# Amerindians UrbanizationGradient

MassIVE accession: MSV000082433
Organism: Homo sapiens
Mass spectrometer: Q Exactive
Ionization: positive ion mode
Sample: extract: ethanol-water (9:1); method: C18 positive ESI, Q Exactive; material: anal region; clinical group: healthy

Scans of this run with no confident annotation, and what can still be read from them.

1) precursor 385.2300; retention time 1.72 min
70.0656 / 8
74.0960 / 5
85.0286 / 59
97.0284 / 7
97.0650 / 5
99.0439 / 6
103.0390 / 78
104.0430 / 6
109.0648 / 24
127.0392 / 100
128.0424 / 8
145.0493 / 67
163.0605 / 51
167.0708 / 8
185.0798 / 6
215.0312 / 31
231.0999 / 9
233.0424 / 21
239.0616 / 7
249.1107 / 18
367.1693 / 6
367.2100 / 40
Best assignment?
By mass alone: 103.0390 C4H7O3+, 85.0286 C4H5O2+, 70.0656 C4H8N+. Formula: undetermined. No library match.

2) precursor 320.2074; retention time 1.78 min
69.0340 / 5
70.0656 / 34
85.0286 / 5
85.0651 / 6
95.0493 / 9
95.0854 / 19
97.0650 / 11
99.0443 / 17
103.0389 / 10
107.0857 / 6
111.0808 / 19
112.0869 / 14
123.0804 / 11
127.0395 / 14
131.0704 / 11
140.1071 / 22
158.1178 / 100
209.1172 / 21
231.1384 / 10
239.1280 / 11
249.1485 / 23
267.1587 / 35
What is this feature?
Ion formula probably C15H30NO6+. This scan alone may not settle the call. Confidence 0.88.
Assigned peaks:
  69.0340 C4H5O+
  85.0286 C4H5O2+
  85.0651 C5H9O+
  95.0493 C6H7O+
  95.0854 C7H11+
  97.0650 C6H9O+
  99.0443 C5H7O2+
  103.0389 C4H7O3+
  107.0857 C8H11+
  111.0808 C7H11O+
  127.0395 C6H7O3+
  131.0704 C6H11O3+
  158.1178 C8H16NO2+
  209.1172 C12H17O3+
  231.1384 C15H19O2+ (loss of H11NO4)
  239.1280 C13H19O4+ (loss of C2H11NO2)
  249.1485 C15H21O3+ (loss of H9NO3)
  267.1587 C15H23O4+ (loss of 2 H2O + NH3)

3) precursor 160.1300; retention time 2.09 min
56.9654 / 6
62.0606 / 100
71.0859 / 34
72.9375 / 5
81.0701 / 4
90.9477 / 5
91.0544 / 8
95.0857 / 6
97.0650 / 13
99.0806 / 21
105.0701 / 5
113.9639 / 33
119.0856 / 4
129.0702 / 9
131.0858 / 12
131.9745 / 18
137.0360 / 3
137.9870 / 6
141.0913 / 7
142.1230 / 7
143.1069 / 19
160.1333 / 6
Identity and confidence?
Formula: undetermined. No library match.

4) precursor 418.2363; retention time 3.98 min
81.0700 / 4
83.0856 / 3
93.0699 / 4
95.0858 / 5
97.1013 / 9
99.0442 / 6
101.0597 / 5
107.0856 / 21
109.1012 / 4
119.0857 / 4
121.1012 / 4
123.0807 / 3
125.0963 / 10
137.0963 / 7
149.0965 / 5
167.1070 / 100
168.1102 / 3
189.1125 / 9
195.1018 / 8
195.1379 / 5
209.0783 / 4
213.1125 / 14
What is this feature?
By mass alone: 149.0965 C10H13O+, 107.0856 C8H11+, 97.1013 C7H13+. Candidate ion formulas, none certain: C20H37NO6P+, score 0.46. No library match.

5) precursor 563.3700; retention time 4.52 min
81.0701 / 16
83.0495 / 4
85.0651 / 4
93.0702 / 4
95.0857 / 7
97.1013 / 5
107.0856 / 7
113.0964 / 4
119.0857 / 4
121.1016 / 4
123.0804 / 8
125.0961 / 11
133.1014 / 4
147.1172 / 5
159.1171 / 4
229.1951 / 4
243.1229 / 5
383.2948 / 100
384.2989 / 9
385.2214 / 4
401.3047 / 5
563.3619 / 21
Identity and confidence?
By mass alone: 147.1172 C11H15+, 107.0856 C8H11+, 95.0857 C7H11+, 81.0701 C6H9+. Candidate ion formulas, none certain: C31H51N2O7+, score 0.20. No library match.

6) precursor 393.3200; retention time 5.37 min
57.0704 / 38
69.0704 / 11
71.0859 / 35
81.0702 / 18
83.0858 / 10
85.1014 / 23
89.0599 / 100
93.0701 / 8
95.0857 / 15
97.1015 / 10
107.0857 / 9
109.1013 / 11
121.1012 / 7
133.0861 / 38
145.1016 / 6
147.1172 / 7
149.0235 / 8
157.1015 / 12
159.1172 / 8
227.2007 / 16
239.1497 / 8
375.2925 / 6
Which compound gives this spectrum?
[M+H]+ of C21H44O6; a weak lead is 2-[2-[2-[2-(2-undecoxyethoxy)ethoxy]ethoxy]ethoxy]ethanol, CCCCCCCCCCCOCCOCCOCCOCCOCCO or something close to it. Confidence 0.64.
Assigned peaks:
  57.0704 C4H9+
  69.0704 C5H9+
  71.0859 C5H11+
  81.0702 C6H9+
  83.0858 C6H11+
  85.1014 C6H13+
  93.0701 C7H9+
  95.0857 C7H11+
  97.1015 C7H13+
  107.0857 C8H11+
  109.1013 C8H13+
  145.1016 C11H13+
  147.1172 C11H15+
  157.1015 C12H13+
  159.1172 C12H15+
  239.1497 C10H23O6+
Ranked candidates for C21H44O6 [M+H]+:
  64% 2-[2-[2-[2-(2-undecoxyethoxy)ethoxy]ethoxy]ethoxy]ethanol, CCCCCCCCCCCOCCOCCOCCOCCOCCO
  36% something else

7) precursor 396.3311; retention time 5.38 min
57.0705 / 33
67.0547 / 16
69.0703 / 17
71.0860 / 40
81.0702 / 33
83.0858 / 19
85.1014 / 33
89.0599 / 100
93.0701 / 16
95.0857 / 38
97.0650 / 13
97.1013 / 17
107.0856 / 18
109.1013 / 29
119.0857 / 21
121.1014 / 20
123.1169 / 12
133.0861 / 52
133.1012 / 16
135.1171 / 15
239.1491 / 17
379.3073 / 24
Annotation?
Ion formula probably C20H46NO6+. Another ion of the same compound would help confirm this. Confidence 0.75.
Assigned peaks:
  57.0705 C4H9+
  67.0547 C5H7+
  69.0703 C5H9+
  71.0860 C5H11+
  81.0702 C6H9+
  83.0858 C6H11+
  85.1014 C6H13+
  89.0599 C4H9O2+
  93.0701 C7H9+
  95.0857 C7H11+
  97.0650 C6H9O+
  97.1013 C7H13+
  107.0856 C8H11+
  109.1013 C8H13+
  119.0857 C9H11+
  123.1169 C9H15+
  135.1171 C10H15+
  239.1491 C10H23O6+
  379.3073 C20H43O6+ (loss of NH3)

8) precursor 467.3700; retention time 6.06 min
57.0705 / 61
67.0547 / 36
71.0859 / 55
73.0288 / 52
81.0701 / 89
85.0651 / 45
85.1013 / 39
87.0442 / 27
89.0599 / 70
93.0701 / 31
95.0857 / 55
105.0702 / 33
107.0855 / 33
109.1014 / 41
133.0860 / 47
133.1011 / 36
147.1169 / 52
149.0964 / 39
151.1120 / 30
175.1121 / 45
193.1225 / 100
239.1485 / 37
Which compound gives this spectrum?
Ion formula probably C28H51O5+. Confidence 0.50.
Assigned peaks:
  57.0705 C4H9+
  67.0547 C5H7+
  71.0859 C5H11+
  73.0288 C3H5O2+
  81.0701 C6H9+
  85.0651 C5H9O+
  85.1013 C6H13+
  87.0442 C4H7O2+
  93.0701 C7H9+
  95.0857 C7H11+
  105.0702 C8H9+
  107.0855 C8H11+
  109.1014 C8H13+
  147.1169 C11H15+
  149.0964 C10H13O+
  151.1120 C10H15O+
  175.1121 C12H15O+
  193.1225 C12H17O2+

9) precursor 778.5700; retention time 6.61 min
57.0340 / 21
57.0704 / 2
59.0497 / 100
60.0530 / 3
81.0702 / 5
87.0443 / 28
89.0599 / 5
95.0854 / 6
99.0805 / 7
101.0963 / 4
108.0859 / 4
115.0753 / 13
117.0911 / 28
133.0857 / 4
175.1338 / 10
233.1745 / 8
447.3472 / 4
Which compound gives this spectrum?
By mass alone: 95.0854 C7H11+, 89.0599 C4H9O2+, 87.0443 C4H7O2+, 59.0497 C3H7O+, 57.0340 C3H5O+. Formula: undetermined. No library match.

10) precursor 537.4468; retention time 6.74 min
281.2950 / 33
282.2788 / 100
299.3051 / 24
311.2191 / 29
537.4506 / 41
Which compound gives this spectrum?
Candidate ion formulas, none certain: C28H61N2O7+, score 0.26. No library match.

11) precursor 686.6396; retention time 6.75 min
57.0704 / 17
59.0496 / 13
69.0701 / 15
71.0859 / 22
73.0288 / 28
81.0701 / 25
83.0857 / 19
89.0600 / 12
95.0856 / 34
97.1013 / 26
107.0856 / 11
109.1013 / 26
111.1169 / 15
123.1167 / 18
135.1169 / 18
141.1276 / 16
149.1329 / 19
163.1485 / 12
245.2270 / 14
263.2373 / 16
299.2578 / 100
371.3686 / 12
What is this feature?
Likely formula C45H80O3 ([M+NH4]+, ion C45H84NO3+). Confidence 0.75.
Assigned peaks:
  57.0704 C4H9+
  59.0496 C3H7O+
  69.0701 C5H9+
  71.0859 C5H11+
  73.0288 C3H5O2+
  81.0701 C6H9+
  83.0857 C6H11+
  95.0856 C7H11+
  97.1013 C7H13+
  107.0856 C8H11+
  109.1013 C8H13+
  111.1169 C8H15+
  123.1167 C9H15+
  135.1169 C10H15+
  141.1276 C9H17O+
  149.1329 C11H17+
  163.1485 C12H19+
  245.2270 C18H29+
  263.2373 C18H31O+
  299.2578 C18H35O3+
  371.3686 C27H47+

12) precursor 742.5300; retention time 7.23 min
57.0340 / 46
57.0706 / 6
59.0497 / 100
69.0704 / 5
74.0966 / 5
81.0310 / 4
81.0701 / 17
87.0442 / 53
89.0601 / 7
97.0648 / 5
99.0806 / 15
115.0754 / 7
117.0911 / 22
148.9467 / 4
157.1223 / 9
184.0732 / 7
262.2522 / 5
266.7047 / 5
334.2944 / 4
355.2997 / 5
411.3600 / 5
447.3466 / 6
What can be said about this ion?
By mass alone: 89.0601 C4H9O2+, 87.0442 C4H7O2+, 81.0701 C6H9+, 69.0704 C5H9+, 59.0497 C3H7O+, 57.0706 C4H9+, 57.0340 C3H5O+. Formula: undetermined. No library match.

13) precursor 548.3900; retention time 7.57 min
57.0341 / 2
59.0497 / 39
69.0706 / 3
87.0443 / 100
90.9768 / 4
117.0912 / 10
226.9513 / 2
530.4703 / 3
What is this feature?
By mass alone: 87.0443 C4H7O2+, 59.0497 C3H7O+. Candidate ion formulas, none certain: C27H54N3O8+, score 0.18. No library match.

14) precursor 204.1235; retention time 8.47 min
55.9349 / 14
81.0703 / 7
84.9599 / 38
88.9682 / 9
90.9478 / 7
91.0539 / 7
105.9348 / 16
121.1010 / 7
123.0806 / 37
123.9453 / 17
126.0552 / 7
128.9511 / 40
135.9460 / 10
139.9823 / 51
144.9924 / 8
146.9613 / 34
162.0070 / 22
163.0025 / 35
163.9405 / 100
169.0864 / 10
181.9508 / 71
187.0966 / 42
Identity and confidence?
Likely formula C9H14O4 ([M+NH4]+, ion C9H18NO4+). Much of the strong signal is not assigned to this ion.
